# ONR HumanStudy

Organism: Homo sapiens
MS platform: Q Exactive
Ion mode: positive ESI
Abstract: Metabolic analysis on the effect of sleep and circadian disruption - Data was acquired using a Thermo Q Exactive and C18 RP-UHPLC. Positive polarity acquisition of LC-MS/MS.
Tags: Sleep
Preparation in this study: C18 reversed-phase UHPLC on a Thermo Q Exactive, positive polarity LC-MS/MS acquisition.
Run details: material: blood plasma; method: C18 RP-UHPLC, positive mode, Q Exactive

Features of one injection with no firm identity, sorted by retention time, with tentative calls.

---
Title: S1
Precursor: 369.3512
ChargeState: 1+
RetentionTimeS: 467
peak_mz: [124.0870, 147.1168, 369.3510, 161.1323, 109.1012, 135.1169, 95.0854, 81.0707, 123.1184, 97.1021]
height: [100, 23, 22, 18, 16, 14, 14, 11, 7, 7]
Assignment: The ion is C27H45+.

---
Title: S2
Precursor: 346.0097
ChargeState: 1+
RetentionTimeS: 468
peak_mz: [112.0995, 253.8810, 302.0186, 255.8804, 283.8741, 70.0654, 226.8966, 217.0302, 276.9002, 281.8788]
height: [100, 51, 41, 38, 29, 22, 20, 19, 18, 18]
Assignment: Reads as inorganic or metal-containing ion. (p = 0.80)

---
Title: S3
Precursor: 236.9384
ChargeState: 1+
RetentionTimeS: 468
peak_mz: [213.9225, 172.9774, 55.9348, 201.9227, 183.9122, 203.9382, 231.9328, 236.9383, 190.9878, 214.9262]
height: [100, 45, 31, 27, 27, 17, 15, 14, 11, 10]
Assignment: Reads as inorganic or metal-containing ion. (p = 0.80)
